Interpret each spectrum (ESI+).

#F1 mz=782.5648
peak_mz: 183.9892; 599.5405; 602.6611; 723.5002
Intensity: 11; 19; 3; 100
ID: Ion formula probably C42H82NNaO8P+. RT = 77.9 min

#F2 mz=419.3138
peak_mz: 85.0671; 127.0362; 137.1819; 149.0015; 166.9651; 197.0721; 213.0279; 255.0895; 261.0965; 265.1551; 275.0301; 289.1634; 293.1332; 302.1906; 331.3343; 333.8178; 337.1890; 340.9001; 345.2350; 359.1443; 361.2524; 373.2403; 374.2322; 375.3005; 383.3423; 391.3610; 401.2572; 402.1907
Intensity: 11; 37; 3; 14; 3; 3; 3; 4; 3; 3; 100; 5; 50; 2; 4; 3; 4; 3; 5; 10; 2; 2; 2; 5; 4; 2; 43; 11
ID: Ion formula probably C26H43O4+. Some main peaks are unassigned, so the spectrum may be mixed. RT = 78.0 min

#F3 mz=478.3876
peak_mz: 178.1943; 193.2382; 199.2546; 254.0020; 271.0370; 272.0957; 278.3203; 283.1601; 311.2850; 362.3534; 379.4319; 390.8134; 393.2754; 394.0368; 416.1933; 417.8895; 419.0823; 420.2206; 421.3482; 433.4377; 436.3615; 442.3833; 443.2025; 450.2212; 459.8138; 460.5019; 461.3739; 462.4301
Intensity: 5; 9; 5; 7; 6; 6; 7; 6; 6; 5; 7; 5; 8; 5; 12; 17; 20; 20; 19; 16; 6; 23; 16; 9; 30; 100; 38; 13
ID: Ion formula probably C29H52NO4+. A better scan would help confirm this. Some main peaks are unassigned, so the spectrum may be mixed. RT = 78.0 min

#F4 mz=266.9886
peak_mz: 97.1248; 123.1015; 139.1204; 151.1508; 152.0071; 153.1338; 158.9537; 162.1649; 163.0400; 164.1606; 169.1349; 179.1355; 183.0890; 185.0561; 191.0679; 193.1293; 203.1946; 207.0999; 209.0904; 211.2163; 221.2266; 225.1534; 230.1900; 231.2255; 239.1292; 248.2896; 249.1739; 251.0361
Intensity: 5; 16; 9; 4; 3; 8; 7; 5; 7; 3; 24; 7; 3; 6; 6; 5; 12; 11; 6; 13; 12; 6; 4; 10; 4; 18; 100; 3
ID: Likely inorganic or metal-containing ion. A better scan would help confirm this. (p = 0.78). RT = 78.1 min

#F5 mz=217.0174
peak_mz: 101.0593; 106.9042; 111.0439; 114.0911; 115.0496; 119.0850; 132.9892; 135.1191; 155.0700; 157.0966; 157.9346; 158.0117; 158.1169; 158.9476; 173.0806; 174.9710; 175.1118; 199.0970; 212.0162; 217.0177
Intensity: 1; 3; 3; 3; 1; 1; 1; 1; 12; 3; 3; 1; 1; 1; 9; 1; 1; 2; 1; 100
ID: By mass alone: 111.0439 C6H7O2+. Formula: undetermined. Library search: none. RT = 78.1 min

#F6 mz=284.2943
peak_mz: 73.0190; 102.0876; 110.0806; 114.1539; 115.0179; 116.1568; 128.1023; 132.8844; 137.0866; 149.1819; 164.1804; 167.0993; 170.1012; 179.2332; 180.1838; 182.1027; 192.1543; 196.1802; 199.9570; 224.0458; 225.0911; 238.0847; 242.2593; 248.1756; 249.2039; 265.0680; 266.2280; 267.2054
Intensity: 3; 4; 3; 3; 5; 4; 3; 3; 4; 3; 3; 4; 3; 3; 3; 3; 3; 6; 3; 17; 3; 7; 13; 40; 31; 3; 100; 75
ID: Ion formula probably C18H38NO+. Some main peaks are unassigned, so the spectrum may be mixed. RT = 78.2 min

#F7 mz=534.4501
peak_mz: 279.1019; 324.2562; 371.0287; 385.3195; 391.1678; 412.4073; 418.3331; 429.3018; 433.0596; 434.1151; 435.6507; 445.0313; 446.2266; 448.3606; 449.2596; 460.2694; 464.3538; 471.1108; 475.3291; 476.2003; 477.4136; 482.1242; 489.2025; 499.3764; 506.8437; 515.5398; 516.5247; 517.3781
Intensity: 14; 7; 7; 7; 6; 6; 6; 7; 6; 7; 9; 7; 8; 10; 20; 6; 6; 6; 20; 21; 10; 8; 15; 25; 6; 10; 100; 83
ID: Ion formula probably C33H60NO4+. A better scan would help confirm this. Some main peaks are unassigned, so the spectrum may be mixed. RT = 78.4 min

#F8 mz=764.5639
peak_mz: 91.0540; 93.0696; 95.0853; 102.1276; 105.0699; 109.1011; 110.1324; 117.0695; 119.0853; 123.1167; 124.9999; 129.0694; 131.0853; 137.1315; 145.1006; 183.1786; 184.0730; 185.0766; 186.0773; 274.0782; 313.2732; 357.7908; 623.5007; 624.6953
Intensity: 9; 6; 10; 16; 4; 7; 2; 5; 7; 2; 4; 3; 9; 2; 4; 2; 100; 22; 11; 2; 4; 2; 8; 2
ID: By mass alone: 131.0853 C10H11+, 119.0853 C9H11+, 109.1011 C8H13+, 102.1276 C6H16N+, 95.0853 C7H11+, 93.0696 C7H9+, 91.0540 C7H7+. Formula: undetermined. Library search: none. RT = 78.4 min

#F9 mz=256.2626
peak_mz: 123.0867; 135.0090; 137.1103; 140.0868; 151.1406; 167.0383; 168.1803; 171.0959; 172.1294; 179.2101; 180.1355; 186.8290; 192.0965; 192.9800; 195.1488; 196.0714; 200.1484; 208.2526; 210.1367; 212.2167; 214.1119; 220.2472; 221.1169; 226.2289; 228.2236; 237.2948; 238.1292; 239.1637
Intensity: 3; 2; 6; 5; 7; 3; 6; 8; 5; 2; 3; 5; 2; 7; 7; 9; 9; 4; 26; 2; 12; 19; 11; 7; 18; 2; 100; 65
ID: Ion formula probably C16H34NO+. Some main peaks are unassigned, so the spectrum may be mixed. RT = 78.5 min

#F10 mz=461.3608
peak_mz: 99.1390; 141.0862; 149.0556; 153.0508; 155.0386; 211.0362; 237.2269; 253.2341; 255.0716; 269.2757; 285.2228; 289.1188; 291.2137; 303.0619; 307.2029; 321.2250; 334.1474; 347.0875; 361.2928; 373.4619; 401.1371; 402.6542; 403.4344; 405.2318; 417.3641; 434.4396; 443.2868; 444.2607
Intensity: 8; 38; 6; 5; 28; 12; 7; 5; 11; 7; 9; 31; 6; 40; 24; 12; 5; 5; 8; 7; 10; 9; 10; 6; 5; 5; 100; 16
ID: Ion formula probably C29H49O4+. A better scan would help confirm this. Some main peaks are unassigned, so the spectrum may be mixed. RT = 78.5 min

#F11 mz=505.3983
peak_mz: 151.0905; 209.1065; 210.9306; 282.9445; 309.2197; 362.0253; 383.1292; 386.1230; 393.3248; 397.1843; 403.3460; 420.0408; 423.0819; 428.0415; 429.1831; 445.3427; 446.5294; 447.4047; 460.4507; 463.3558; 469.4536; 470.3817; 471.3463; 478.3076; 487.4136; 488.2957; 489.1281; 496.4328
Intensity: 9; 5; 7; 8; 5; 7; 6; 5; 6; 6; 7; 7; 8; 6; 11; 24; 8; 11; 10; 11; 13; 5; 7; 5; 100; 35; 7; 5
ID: Ion formula probably C30H53N2O4+. A better scan would help confirm this. Some main peaks are unassigned, so the spectrum may be mixed. RT = 78.5 min

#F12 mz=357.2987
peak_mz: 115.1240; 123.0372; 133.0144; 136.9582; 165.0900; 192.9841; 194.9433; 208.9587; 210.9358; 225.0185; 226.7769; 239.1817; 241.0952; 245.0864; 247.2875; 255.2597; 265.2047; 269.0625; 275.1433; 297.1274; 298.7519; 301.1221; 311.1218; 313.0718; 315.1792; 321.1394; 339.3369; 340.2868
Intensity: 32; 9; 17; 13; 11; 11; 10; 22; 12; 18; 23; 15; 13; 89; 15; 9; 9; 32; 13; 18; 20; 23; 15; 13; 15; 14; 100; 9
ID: Composition C21H41O4+; not identified further. A better scan would help confirm this. Some main peaks are unassigned, so the spectrum may be mixed. RT = 78.6 min

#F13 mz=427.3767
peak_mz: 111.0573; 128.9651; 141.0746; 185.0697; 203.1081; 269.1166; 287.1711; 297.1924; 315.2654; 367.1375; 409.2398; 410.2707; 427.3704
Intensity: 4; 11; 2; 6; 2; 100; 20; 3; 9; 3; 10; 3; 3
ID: Composition C26H51O4+; not identified further. A better scan would help confirm this. Some main peaks are unassigned, so the spectrum may be mixed. RT = 78.6 min

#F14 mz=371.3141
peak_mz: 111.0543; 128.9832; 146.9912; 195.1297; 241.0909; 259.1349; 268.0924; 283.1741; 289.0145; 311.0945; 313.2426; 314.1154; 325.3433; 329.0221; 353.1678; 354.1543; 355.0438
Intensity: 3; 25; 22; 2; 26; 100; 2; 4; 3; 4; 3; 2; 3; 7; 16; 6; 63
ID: Composition C22H43O4+; not identified further. A better scan would help confirm this. Some main peaks are unassigned, so the spectrum may be mixed. RT = 78.7 min

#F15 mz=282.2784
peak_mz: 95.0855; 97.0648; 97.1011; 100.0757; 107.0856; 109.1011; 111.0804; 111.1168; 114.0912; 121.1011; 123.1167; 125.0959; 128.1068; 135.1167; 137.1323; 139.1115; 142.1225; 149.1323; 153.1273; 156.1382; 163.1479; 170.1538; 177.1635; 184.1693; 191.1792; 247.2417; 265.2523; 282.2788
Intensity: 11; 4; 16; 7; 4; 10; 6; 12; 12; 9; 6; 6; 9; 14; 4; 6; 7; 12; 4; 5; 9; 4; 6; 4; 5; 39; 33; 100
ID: A weak lead: FA 18:1 amide, C18H35NO, [M+H]+. (p = 0.50). RT = 78.7 min.
Assigned peaks: 95.0855 = C7H11+; 97.0648 = C6H9O+; 97.1011 = C7H13+; 100.0757 = C5H10NO+; 107.0856 = C8H11+; 109.1011 = C8H13+; 111.0804 = C7H11O+; 111.1168 = C8H15+; 114.0912 = C6H12NO+; 121.1011 = C9H13+; 123.1167 = C9H15+; 125.0959 = C8H13O+; 128.1068 = C7H14NO+; 135.1167 = C10H15+; 137.1323 = C10H17+; 139.1115 = C9H15O+; 142.1225 = C8H16NO+; 149.1323 = C11H17+; 153.1273 = C10H17O+; 156.1382 = C9H18NO+; 170.1538 = C10H20NO+; 184.1693 = C11H22NO+; 247.2417 = C18H31+; 265.2523 = C18H33O+; 282.2788 = C18H36NO+ precursor

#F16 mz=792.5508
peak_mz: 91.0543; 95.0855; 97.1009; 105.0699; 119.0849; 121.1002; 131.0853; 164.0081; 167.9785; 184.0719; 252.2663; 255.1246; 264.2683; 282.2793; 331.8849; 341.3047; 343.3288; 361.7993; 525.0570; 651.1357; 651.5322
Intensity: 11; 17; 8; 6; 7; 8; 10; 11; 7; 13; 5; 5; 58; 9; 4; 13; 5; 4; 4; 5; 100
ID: Composition C45H79NO8P+; not identified further. RT = 78.7 min

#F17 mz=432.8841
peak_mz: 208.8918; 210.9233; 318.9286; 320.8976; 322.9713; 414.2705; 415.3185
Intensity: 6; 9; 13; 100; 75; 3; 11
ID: Likely inorganic or metal-containing ion. A better scan would help confirm this. (p = 0.78). RT = 78.8 min

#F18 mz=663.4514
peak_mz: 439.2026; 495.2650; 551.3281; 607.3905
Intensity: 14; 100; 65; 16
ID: Likely Tris(2,4-di-tert-butylphenyl)phosphate, CC(C)(C)c1ccc(OP(=O)(Oc2ccc(C(C)(C)C)cc2C(C)(C)C)Oc2ccc(C(C)(C)C)cc2C(C)(C)C)c(C(C)(C)C)c1 (C42H63O4P, [M+H]+). (p = 0.80). RT = 78.8 min.
Assigned peaks: 439.2026 = C26H32O4P+; 495.2650 = C30H40O4P+; 551.3281 = C34H48O4P+; 607.3905 = C38H56O4P+
Chance of each structure for C42H63O4P [M+H]+: 80% Tris(2,4-di-tert-butylphenyl)phosphate, CC(C)(C)c1ccc(OP(=O)(Oc2ccc(C(C)(C)C)cc2C(C)(C)C)Oc2ccc(C(C)(C)C)cc2C(C)(C)C)c(C(C)(C)C)c1; 4% tris(3,5-ditert-butylphenyl) phosphate, CC(C)(C)c1cc(OP(=O)(Oc2cc(C(C)(C)C)cc(C(C)(C)C)c2)Oc2cc(C(C)(C)C)cc(C(C)(C)C)c2)cc(C(C)(C)C)c1; 16% not listed

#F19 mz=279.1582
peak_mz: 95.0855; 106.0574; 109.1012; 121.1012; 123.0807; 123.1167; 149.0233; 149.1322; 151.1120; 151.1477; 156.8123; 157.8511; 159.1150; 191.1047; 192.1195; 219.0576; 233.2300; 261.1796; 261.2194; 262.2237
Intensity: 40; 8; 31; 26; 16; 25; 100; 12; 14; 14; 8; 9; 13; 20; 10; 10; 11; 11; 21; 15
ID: Ion C16H23O4+, likely [M+H]+ of C16H22O4; structure open. Likely class: Benzene and substituted derivatives. (p = 0.83). RT = 78.9 min.
Assigned peaks: 95.0855 = C7H11+; 109.1012 = C8H13+; 121.1012 = C9H13+; 123.0807 = C8H11O+; 123.1167 = C9H15+; 149.0233 = C8H5O3+; 149.1322 = C11H17+; 151.1120 = C10H15O+; 151.1477 = C11H19+
Chance of each structure for C16H22O4 [M+H]+: 9% Dibutyl phthalate, CCCCOC(=O)c1ccccc1C(=O)OCCCC; 3% Octyl hydrogen phthalate, CCCCCCCCOC(=O)c1ccccc1C(=O)O; 88% not listed

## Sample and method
Organism: Mus musculus
Acquired on: LTQ Orbitrap Velos
Study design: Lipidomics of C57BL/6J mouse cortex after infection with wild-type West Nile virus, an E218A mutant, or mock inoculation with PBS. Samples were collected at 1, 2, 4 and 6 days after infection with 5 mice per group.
Time: 6 days
Method: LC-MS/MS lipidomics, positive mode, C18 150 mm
Treatment: West Nile virus E218A mutant
Extract: MPLEx chloroform/methanol, lipid phase
Material: brain cortex
Strain: C57BL/6J
Project: Mouse cortex lipidome response to West Nile Virus
Keywords: omics, lipidomics, WNV
